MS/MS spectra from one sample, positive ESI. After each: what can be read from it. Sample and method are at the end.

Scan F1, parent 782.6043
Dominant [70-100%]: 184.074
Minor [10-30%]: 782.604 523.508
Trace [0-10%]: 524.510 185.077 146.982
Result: Best ion formula, uncertain: C45H85NO7P+. tR 905 s.
Annotated peaks: 782.604 = C45H85NO7P+ precursor; 523.508 = C34H67O3+; 184.074 = C5H15NO4P+

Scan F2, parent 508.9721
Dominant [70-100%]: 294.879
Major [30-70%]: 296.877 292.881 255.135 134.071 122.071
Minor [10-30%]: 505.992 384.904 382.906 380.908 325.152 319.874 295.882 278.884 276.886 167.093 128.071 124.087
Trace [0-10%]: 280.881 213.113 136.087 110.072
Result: Low-mass fragments fit 136.087 C7H10N3+, 134.071 C7H8N3+, 128.071 C6H10NO2+, 124.087 C6H10N3+, 122.071 C6H8N3+, 110.072 C5H8N3+. No confident formula. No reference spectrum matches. tR 408 s.

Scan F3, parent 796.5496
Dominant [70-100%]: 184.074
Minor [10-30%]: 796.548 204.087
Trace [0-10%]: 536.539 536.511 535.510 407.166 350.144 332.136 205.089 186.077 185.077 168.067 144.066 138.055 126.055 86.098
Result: Ion C44H79NO9P+, likely [M+H]+ of C44H78NO9P; structure open. Class: Glycerophospholipids. A better scan would help confirm this. tR 952 s.
Annotated peaks: 796.548 = C44H79NO9P+ precursor; 535.510 = C35H67O3+; 204.087 = C8H14NO5+; 184.074 = C5H15NO4P+; 138.055 = C7H8NO2+; 126.055 = C6H8NO2+

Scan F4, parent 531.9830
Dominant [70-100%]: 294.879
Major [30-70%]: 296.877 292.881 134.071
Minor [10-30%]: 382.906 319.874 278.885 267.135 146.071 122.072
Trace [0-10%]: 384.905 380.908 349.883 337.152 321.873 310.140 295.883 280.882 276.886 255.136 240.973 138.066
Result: Reads as inorganic or metal-containing ion. tR 419 s.

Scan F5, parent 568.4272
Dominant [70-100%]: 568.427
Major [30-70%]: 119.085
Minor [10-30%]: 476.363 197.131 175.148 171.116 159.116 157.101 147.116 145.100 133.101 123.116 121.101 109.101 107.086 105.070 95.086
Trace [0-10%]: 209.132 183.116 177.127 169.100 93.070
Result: Low-mass fragments fit 157.101 C12H13+, 133.101 C10H13+, 123.116 C9H15+, 121.101 C9H13+, 119.085 C9H11+, 109.101 C8H13+, 107.086 C8H11+, 105.070 C8H9+, 95.086 C7H11+, 93.070 C7H9+. No confident formula. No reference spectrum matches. tR 1193 s.

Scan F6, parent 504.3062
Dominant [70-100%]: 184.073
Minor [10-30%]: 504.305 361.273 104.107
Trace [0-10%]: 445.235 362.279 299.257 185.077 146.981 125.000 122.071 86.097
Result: A weak lead: LPC 17:3, C25H46NO7P, [M+H]+. tR 547 s.
Annotated peaks: 504.305 = C25H47NO7P+ precursor; 445.235 = C22H38O7P+ loss of C3H9N; 361.273 = C23H37O3+; 184.073 = C5H15NO4P+; 125.000 = C2H6O4P+; 104.107 = C5H14NO+; 86.097 = C5H12N+

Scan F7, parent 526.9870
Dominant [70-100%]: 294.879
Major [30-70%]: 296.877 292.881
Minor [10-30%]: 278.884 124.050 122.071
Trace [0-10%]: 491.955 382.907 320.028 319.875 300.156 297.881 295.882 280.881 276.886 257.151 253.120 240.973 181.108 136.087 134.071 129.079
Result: Low-mass fragments fit 136.087 C7H10N3+, 134.071 C7H8N3+, 124.050 C5H6N3O+, 122.071 C6H8N3+. No confident formula. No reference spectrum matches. tR 404 s.

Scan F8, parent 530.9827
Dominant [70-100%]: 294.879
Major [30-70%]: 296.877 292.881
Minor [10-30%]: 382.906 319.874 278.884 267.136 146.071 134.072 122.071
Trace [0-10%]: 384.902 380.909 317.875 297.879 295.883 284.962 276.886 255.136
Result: Reads as inorganic or metal-containing ion. tR 428 s.

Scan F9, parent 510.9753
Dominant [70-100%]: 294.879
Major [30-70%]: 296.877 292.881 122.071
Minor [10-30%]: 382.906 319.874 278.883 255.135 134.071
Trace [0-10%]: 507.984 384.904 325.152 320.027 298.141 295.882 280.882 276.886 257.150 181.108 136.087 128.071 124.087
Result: Low-mass fragments fit 136.087 C7H10N3+, 134.071 C7H8N3+, 128.071 C6H10NO2+, 124.087 C6H10N3+, 122.071 C6H8N3+. No confident formula. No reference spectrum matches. tR 407 s.

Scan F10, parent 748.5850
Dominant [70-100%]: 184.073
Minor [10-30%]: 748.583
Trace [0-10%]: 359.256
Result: Ion C41H83NO8P+, likely [M+H]+ of C41H82NO8P; structure open. Class: Glycerophospholipids. A better scan would help confirm this. tR 1107 s.
Annotated peaks: 748.583 = C41H83NO8P+ precursor; 184.073 = C5H15NO4P+

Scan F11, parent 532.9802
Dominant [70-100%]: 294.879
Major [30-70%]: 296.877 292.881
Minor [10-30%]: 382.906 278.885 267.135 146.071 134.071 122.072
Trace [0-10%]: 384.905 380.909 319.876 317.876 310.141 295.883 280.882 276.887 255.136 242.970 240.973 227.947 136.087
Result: Reads as inorganic or metal-containing ion. tR 427 s.

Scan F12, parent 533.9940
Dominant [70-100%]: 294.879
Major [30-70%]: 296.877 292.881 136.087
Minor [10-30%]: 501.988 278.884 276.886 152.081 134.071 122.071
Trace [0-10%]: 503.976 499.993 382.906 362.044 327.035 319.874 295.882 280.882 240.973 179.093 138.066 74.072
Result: Low-mass fragments fit 152.081 C7H10N3O+, 138.066 C6H8N3O+, 136.087 C7H10N3+, 134.071 C7H8N3+, 122.071 C6H8N3+, 74.072 C2H8N3+. No confident formula. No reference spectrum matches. tR 409 s.

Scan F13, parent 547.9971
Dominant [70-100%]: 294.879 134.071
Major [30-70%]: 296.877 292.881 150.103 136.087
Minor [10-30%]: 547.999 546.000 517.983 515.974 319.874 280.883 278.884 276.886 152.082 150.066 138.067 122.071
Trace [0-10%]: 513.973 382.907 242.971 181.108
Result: Low-mass fragments fit 152.082 C7H10N3O+, 150.103 C8H12N3+, 136.087 C7H10N3+, 134.071 C7H8N3+, 122.071 C6H8N3+. No confident formula. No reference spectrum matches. tR 411 s.

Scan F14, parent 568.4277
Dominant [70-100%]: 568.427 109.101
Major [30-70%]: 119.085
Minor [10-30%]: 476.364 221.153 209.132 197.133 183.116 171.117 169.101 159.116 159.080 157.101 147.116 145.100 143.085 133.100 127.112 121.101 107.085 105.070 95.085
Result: Low-mass fragments fit 171.117 C13H15+, 157.101 C12H13+, 147.116 C11H15+, 143.085 C11H11+, 121.101 C9H13+, 119.085 C9H11+, 109.101 C8H13+, 107.085 C8H11+, 105.070 C8H9+, 95.085 C7H11+. No confident formula. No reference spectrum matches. tR 1118 s.

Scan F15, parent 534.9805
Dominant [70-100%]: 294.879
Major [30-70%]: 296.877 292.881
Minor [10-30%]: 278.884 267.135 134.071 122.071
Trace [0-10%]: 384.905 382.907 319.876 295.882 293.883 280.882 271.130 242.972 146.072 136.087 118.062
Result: Reads as inorganic or metal-containing ion. tR 427 s.

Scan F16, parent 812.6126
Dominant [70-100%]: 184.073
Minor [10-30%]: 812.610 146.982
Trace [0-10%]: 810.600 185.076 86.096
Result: Ion C46H87NO8P+, likely [M+H]+ of C46H86NO8P; structure open. tR 1088 s.
Annotated peaks: 812.610 = C46H87NO8P+ precursor; 184.073 = C5H15NO4P+; 86.096 = C5H12N+

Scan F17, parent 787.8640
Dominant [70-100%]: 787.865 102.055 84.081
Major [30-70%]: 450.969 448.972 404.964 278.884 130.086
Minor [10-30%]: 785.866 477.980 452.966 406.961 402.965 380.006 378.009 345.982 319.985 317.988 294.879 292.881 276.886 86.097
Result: Low-mass fragments fit 130.086 C6H12NO2+, 102.055 C4H8NO2+, 86.097 C5H12N+, 84.081 C5H10N+. Often a marker: 86.097 (leucine or isoleucine immonium), 84.081 (lysine or pipecolate immonium); isomers are possible. No confident formula. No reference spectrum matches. tR 420 s.

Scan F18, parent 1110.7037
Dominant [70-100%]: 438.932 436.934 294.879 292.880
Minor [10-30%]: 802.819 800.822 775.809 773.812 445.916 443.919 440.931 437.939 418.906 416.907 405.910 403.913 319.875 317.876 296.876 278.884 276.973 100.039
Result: Low-mass fragments fit 100.039 C4H6NO2+. No confident formula. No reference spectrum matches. tR 520 s.

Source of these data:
Organism or sample type: Aplysina (sponge)
Run details: extract: dichloromethane-methanol (1:1); material: frozen sponge tissue; method: C18 reversed phase, positive ESI, Bruker ImpactII Qq-TOF; setting: Florida Keys
Data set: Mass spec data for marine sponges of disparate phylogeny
Tags: Marine sponge, Natural products
